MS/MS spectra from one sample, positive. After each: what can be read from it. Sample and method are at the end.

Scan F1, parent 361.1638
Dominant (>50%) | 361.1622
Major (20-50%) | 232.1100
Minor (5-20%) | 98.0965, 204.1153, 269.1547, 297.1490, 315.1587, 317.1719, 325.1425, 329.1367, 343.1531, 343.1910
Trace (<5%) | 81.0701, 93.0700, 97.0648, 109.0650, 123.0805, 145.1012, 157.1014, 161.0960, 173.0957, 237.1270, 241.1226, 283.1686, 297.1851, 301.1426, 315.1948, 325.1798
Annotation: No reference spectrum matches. Formula candidates: C19H22N4NaO2+, score 0.11. Losses from the precursor: H2O to 343.1531, CH4O to 329.1367, 2 H2O to 325.1425, CH2O2 to 315.1587. By mass alone: 161.0960 C11H13O+, 157.1014 C12H13+, 145.1012 C11H13+, 109.0650 C7H9O+, 98.0965 C6H12N+, 97.0648 C6H9O+, 93.0700 C7H9+, 81.0701 C6H9+. Retention 7.4 min.

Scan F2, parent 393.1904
Dominant (>50%) | 393.1891 [C21H29O7+ precursor]
Minor (5-20%) | 93.0701 [C7H9+], 95.0494 [C6H7O+], 95.0856 [C7H11+], 97.0650 [C6H9O+], 109.0652 [C7H9O+], 109.1016 [C8H13+], 119.0858 [C9H11+], 121.0647 [C8H9O+], 121.1013 [C9H13+], 123.0805, 157.1016 [C12H13+], 171.1171 [C13H15+], 193.0844, 199.1123 [C14H15O+], 217.1220 [C14H17O2+], 255.1385 [C17H19O2+], 269.1541 [C18H21O2+], 297.1478, 301.1438 [C18H21O4+], 301.1808 [C19H25O3+], 311.1644 [C20H23O3+], 315.1585 [C19H23O4+], 329.1740, 347.1850 [C20H27O5+], 357.1698 [C21H25O5+], 361.1649 [C20H25O6+], 375.1797 [C21H27O6+]
Annotation: Ion C21H29O7+, likely [M+H]+ of C21H28O7; structure open. Likely class: Prenol lipids. Retention 7.6 min.

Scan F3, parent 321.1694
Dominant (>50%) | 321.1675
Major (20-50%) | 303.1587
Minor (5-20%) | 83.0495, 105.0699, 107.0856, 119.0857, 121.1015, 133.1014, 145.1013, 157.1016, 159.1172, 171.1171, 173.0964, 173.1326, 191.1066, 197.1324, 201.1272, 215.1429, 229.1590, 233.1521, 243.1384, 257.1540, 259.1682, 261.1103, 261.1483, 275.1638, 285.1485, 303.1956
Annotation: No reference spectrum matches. No formula scored well. Losses from the precursor: H2O to 303.1587, CH2O2 to 275.1638, C2H4O2 to 261.1483, CH2O2 + H2O to 257.1540. By mass alone: 173.1326 C13H17+, 171.1171 C13H15+, 159.1172 C12H15+, 157.1016 C12H13+, 145.1013 C11H13+, 133.1014 C10H13+, 121.1015 C9H13+, 119.0857 C9H11+, 107.0856 C8H11+, 105.0699 C8H9+, 83.0495 C5H7O+. Retention 7.3 min.

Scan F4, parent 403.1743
Dominant (>50%) | 403.1732 [C20H28NaO7+ precursor]
Minor (5-20%) | 83.0495 [C5H7O+], 95.0856 [C7H11+], 97.0650 [C6H9O+], 107.0856 [C8H11+], 119.0858 [C9H11+], 123.0424 [C5H8NaO2+], 123.0807, 151.0755 [C9H11O2+], 193.0961, 295.1650, 339.1962, 371.1457, 385.1591, 385.2022
Trace (<5%) | 109.0647 [C7H9O+], 111.0804 [C7H11O+], 113.0599 [C6H9O2+], 121.0652 [C8H9O+], 135.0804 [C9H11O+], 145.1011 [C11H13+], 159.1168 [C12H15+], 161.0963 [C11H13O+], 197.1320 [C15H17+], 215.1070 [C14H15O2+], 339.1587, 357.1692, 359.1830 [C19H28NaO5+]
Annotation: Tentative composition C20H28NaO7+. A better scan would help confirm this. Retention 7.5 min.

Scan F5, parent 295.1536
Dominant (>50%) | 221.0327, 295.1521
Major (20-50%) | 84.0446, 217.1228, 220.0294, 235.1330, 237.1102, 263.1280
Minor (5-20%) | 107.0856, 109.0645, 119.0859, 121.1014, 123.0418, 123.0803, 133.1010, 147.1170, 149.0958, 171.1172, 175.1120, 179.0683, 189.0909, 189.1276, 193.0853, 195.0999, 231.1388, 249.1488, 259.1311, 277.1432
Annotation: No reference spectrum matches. No formula scored well. Losses from the precursor: H2O to 277.1432, CH4O to 263.1280, CH2O2 to 249.1488, C2H4O2 to 235.1330. By mass alone: 171.1172 C13H15+, 149.0958 C10H13O+, 147.1170 C11H15+, 133.1010 C10H13+, 121.1014 C9H13+, 119.0859 C9H11+, 109.0645 C7H9O+, 107.0856 C8H11+, 84.0446 C4H6NO+. Retention 7.5 min.

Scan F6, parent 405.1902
Dominant (>50%) | 405.1891 [C22H29O7+ precursor]
Minor (5-20%) | 93.0700 [C7H9+], 107.0856 [C8H11+], 121.1013 [C9H13+], 123.0806, 135.0804 [C9H11O+], 149.0960 [C10H13O+], 341.1750 [C21H25O4+], 345.1687, 359.1860 [C21H27O5+], 369.1693 [C22H25O5+], 387.1789
Trace (<5%) | 81.0700 [C6H9+], 95.0493 [C6H7O+], 105.0701 [C8H9+], 119.0859 [C9H11+], 125.0602 [C7H9O2+], 159.0806 [C11H11O+], 161.0963 [C11H13O+], 171.1170 [C13H15+], 173.0961 [C12H13O+], 267.1395, 281.1534 [C19H21O2+], 327.1592 [C20H23O4+], 343.1899 [C21H27O4+], 369.2074, 373.1264, 373.1635
Annotation: Tentative composition C22H29O7+. Retention 7.3 min.

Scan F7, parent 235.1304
Dominant (>50%) | 235.1311 [C12H20NaO3+ precursor]
Minor (5-20%) | 105.0700 [C8H9+], 119.0858 [C9H11+], 133.1014 [C10H13+], 147.0805 [C10H11O+], 147.1168 [C11H15+], 151.0755 [C9H11O2+], 161.0962 [C11H13O+], 175.0756, 175.1119 [C12H15O+], 189.0911, 189.1274, 203.1068, 217.0871, 217.1224
Trace (<5%) | 93.0700 [C7H9+], 107.0856 [C8H11+], 109.0648 [C7H9O+], 123.0807, 131.0856 [C10H11+], 133.0649 [C9H9O+], 143.0858 [C11H11+], 145.1015 [C11H13+], 157.1013 [C12H13+], 161.0595, 171.1172, 177.0907, 193.1224 [C12H17O2+]
Annotation: Ion C12H20NaO3+, likely [M+Na]+ of C12H20O3; structure open. Retention 7.2 min.

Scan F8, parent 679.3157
Dominant (>50%) | 679.3166 [C29H52NaO16+ precursor]
Major (20-50%) | 547.2752 [C26H43O12+]
Minor (5-20%) | 287.0740 [C10H16NaO8+], 415.2302 [C19H36NaO8+], 419.1148
Trace (<5%) | 79.9106, 89.0596 [C4H9O2+], 137.0580 [C6H10NaO2+], 155.0329, 168.0612, 197.0778 [C8H14NaO4+], 340.8957
Annotation: Ion C29H52NaO16+, likely [M+Na]+ of C29H52O16; structure open. Retention 7.4 min.

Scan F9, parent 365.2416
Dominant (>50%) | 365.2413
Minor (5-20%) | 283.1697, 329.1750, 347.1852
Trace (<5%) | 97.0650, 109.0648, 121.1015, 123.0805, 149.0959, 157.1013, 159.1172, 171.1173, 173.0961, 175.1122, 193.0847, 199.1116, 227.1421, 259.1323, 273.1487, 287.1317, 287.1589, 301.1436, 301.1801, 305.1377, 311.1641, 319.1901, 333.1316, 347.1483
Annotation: The ion is C18H34N2NaO4+. Another ion of the same compound would help confirm this. Retention 7.3 min.

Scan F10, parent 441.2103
Dominant (>50%) | 441.2086 [C20H34NaO9+ precursor]
Major (20-50%) | 123.0418 [C5H8NaO2+]
Minor (5-20%) | 93.0699 [C7H9+], 99.0444 [C5H7O2+], 105.0698 [C8H9+], 109.0651 [C7H9O+], 111.0805 [C7H11O+], 113.0599 [C6H9O2+], 119.0853 [C9H11+], 123.0806, 133.1016 [C10H13+], 145.1013 [C11H13+], 149.0966 [C10H13O+], 151.0752 [C9H11O2+], 157.1013 [C12H13+], 161.0966 [C11H13O+], 171.1170 [C13H15+], 177.0904 [C11H13O2+], 179.0682 [C8H12NaO3+], 181.0847 [C8H14NaO3+], 193.0847 [C9H14NaO3+], 197.0778 [C8H14NaO4+], 207.1019 [C12H15O3+], 237.1104 [C11H18NaO4+], 251.1258 [C12H20NaO4+], 311.1469 [C14H24NaO6+], 388.1806, 406.1967
Annotation: Ion C20H34NaO9+, likely [M+Na]+ of C20H34O9; structure open. A better scan would help confirm this. Retention 7.4 min.

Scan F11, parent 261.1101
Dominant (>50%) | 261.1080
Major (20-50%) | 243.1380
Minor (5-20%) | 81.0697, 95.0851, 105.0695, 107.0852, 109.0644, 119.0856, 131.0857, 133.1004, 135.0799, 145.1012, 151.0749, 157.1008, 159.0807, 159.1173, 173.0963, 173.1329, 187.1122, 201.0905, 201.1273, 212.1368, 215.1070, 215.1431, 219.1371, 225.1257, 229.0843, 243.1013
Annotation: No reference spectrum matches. No formula scored well. Losses from the precursor: CH4O to 229.0843. By mass alone: 159.1173 C12H15+, 145.1012 C11H13+, 131.0857 C10H11+, 119.0856 C9H11+, 107.0852 C8H11+, 81.0697 C6H9+. Retention 7.4 min.

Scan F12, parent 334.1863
Dominant (>50%) | 97.0649 [C6H9O+], 101.0599 [C5H9O2+], 113.0597 [C6H9O2+]
Major (20-50%) | 95.0855 [C7H11+], 109.0650 [C7H9O+], 111.0806 [C7H11O+], 115.0755 [C6H11O2+], 149.0598 [C9H9O2+]
Minor (5-20%) | 79.0544 [C6H7+], 81.0701 [C6H9+], 85.0284 [C4H5O2+], 85.0651 [C5H9O+], 91.0545 [C7H7+], 93.0701 [C7H9+], 95.0492 [C6H7O+], 99.0441 [C5H7O2+], 111.0441 [C6H7O2+], 121.0649 [C8H9O+], 123.0803, 125.0598 [C7H9O2+], 131.0703 [C6H11O3+], 137.0959 [C9H13O+], 165.0907 [C10H13O2+], 167.0708 [C9H11O3+], 169.0861 [C9H13O3+], 171.1020 [C9H15O3+], 316.1595, 317.1754
Annotation: Ion C15H28NO7+, likely [M+NH4]+ of C15H24O7; structure open. Retention 7.2 min.
Chance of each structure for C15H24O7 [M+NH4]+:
0.11 CC1(C)OCC(C2OC(C)(C)OC2C2OC(C)(C)OC2=O)O1
0.89 not listed

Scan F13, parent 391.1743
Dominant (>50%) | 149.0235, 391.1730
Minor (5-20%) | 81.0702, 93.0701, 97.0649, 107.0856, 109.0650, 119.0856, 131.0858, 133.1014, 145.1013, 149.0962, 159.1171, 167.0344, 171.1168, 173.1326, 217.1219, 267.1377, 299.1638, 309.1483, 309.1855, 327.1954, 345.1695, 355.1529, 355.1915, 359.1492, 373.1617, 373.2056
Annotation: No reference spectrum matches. Formula candidates: C16H28ClN4O5+, score 0.09. By mass alone: 173.1326 C13H17+, 171.1168 C13H15+, 159.1171 C12H15+, 149.0962 C10H13O+, 145.1013 C11H13+, 133.1014 C10H13+, 131.0858 C10H11+, 119.0856 C9H11+, 109.0650 C7H9O+, 107.0856 C8H11+, 97.0649 C6H9O+, 93.0701 C7H9+, 81.0702 C6H9+. Retention 7.2 min.

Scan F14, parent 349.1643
Dominant (>50%) | 349.1630 [C19H25O6+ precursor]
Major (20-50%) | 248.9774, 331.1538 [C19H23O5+], 331.1903
Minor (5-20%) | 107.0857 [C8H11+], 109.0652 [C7H9O+], 119.0858 [C9H11+], 122.0727 [C8H10O+•], 123.0804, 133.1014 [C10H13+], 135.0804 [C9H11O+], 145.1011 [C11H13+], 157.1014 [C12H13+], 159.1169 [C12H15+], 161.0960 [C11H13O+], 171.1168 [C13H15+], 179.1077 [C11H15O2+], 201.1274 [C14H17O+], 220.9824, 243.1387 [C16H19O2+], 257.1541 [C17H21O2+], 271.1701 [C18H23O2+], 285.1486 [C18H21O3+], 285.1850, 289.1425, 290.9884, 303.1593 [C18H23O4+], 313.1804
Annotation: The ion is C19H25O6+. A better scan would help confirm this. Retention 7.6 min.

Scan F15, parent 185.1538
Dominant (>50%) | 84.9599, 109.1013 [C8H13+], 149.1326 [C11H17+], 185.1538 [C11H21O2+ precursor]
Major (20-50%) | 81.0701 [C6H9+], 85.0650 [C5H9O+], 93.0701 [C7H9+], 107.0857 [C8H11+], 121.1014 [C9H13+], 123.1169 [C9H15+], 162.0076
Minor (5-20%) | 79.0545 [C6H7+], 83.0493 [C5H7O+], 83.0859 [C6H11+], 95.0856 [C7H11+], 97.0650 [C6H9O+], 97.1011 [C7H13+], 102.9702, 109.0648, 111.0806 [C7H11O+], 120.9810, 125.0600, 125.0963 [C8H13O+], 127.0755 [C7H11O2+], 143.9971, 149.0967, 153.0910, 167.1432 [C11H19O+]
Annotation: Ion C11H21O2+, likely [M+H]+ of C11H20O2; structure open. Retention 7.6 min.

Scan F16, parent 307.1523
Dominant (>50%) | 307.1525 [C15H24NaO5+ precursor]
Minor (5-20%) | 123.0418 [C5H8NaO2+], 193.0840 [C9H14NaO3+], 233.1157 [C12H18NaO3+], 289.1801
Trace (<5%) | 95.0858 [C7H11+], 107.0859 [C8H11+], 109.0650 [C7H9O+], 119.0855 [C9H11+], 123.0803, 133.1012 [C10H13+], 135.0802 [C9H11O+], 145.1013 [C11H13+], 149.0963 [C10H13O+], 151.0759 [C9H11O2+], 159.1175 [C12H15+], 173.0962 [C12H13O+], 173.1334 [C13H17+], 187.1120 [C13H15O+], 201.1281 [C14H17O+], 205.1229 [C13H17O2+], 229.1232 [C15H17O2+], 243.1381, 247.1327 [C15H19O3+], 261.1493, 261.1852, 271.1696, 289.1440
Annotation: Tentative composition C15H24NaO5+. A better scan would help confirm this. Retention 7.6 min.

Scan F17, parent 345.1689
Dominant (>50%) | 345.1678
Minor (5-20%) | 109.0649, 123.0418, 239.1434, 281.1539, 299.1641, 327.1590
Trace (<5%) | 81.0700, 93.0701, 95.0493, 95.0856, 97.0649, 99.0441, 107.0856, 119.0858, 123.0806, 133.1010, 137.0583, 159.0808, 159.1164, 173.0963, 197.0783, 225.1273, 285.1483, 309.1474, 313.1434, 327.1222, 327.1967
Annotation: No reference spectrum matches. No formula scored well. Losses from the precursor: H2O to 327.1590, CH2O2 to 299.1641, C2H4O2 to 285.1483, CH2O2 + H2O to 281.1539. By mass alone: 133.1010 C10H13+, 119.0858 C9H11+, 109.0649 C7H9O+, 107.0856 C8H11+, 99.0441 C5H7O2+, 97.0649 C6H9O+, 95.0856 C7H11+, 95.0493 C6H7O+, 93.0701 C7H9+, 81.0700 C6H9+. Retention 7.3 min.

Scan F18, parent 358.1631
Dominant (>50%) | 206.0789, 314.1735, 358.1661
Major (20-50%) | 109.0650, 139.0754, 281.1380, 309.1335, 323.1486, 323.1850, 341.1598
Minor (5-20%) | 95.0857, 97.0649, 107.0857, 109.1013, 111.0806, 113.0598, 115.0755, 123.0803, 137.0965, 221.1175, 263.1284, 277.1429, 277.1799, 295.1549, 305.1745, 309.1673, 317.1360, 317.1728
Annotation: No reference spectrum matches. No formula scored well. Losses from the precursor: CO2 to 314.1735. By mass alone: 139.0754 C8H11O2+, 137.0965 C9H13O+, 115.0755 C6H11O2+, 113.0598 C6H9O2+, 111.0806 C7H11O+, 109.1013 C8H13+, 109.0650 C7H9O+, 107.0857 C8H11+, 97.0649 C6H9O+, 95.0857 C7H11+. Retention 7.5 min.

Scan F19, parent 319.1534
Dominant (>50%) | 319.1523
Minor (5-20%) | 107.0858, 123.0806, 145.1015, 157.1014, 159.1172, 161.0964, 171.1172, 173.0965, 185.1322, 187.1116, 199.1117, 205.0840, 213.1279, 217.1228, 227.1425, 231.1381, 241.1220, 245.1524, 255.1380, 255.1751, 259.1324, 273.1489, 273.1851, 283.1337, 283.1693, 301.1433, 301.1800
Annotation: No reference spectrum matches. No formula scored well. Losses from the precursor: H2O to 301.1433, CH2O2 to 273.1489, C2H4O2 to 259.1324, CH2O2 + H2O to 255.1380. By mass alone: 171.1172 C13H15+, 159.1172 C12H15+, 157.1014 C12H13+, 145.1015 C11H13+, 107.0858 C8H11+. Retention 7.4 min.

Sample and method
Source given for the study: environmental samples
Acquired on: Q Exactive
Setting: dark incubation experiment
Material: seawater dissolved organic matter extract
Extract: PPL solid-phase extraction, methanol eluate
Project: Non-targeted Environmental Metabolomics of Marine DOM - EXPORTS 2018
